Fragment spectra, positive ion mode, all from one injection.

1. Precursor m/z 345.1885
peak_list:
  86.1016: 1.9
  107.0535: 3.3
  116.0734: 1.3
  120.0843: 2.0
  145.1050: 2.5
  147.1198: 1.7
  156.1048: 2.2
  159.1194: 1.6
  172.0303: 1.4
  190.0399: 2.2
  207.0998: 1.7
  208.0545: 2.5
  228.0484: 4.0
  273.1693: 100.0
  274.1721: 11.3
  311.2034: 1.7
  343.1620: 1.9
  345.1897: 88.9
Tentative composition C21H29O2S+. This scan alone may not settle the call. Confidence 0.72. Eluted at 4.0 min.
Assigned peaks: m/z 273.1693 C18H25S+ (C3H4O2 lost) | m/z 345.1897 precursor
Ranked candidates for C21H28O2S [M+H]+: CC(=O)C1CCC2C3CC4SCC5(CCC(=O)C=C45)C3CCC12C 0.25 | CC(=O)C1CCC2C3CC4=C5CC(=O)CCC5(CS4)C3CCC12C 0.05 | something else 0.70

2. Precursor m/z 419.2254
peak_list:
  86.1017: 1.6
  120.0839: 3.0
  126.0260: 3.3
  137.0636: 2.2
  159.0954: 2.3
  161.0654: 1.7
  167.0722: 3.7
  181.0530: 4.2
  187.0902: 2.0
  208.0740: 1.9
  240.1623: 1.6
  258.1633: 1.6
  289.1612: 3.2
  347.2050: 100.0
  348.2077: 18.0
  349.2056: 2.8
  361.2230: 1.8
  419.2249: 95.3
Likely formula C18H36O9 ([M+Na]+, ion C18H36NaO9+). Class: Carboxylic acids and derivatives. Confidence 0.87. Eluted at 4.0 min.
Assigned peaks: m/z 347.2050 C15H32NaO7+ (C3H4O2 lost) | m/z 419.2249 precursor
Ranked candidates for C18H36O9 [M+Na]+: CCCOCCOCCOCCOCCOCCOCCOCCC(=O)O 0.06 | O=C(O)CCOCCCOCCCOCCCOCCCOCC(O)CO (in silico) 0.04 | CC(C)OCCOCCOCCOCCOCCOCCOCCC(=O)O 0.04 | COCCOCCOCCOCCOCCCOCCCOCCC(=O)O (in silico) 0.03 | something else 0.83

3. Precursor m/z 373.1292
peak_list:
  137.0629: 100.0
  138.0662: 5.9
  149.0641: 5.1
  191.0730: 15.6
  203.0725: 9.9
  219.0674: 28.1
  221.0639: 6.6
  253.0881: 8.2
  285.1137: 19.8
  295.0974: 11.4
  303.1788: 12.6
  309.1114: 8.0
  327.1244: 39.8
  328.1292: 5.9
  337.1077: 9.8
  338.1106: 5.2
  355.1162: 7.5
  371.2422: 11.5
Tentative composition C20H21O7+. Much of the strong signal is not assigned to this ion. Eluted at 4.0 min.

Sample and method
Source: Mus musculus
MS platform: impact
Preparation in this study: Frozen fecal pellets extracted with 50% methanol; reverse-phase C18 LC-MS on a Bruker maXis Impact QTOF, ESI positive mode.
Treatment: uninfected control
Material: feces
Time: day 10 post-infection
Method: LC-MS C18 positive ESI, maXis Impact
Latitude and longitude as deposited: 32.84 N, 117.26 W
Health: healthy
Infection phase: post
Extract: 50% methanol
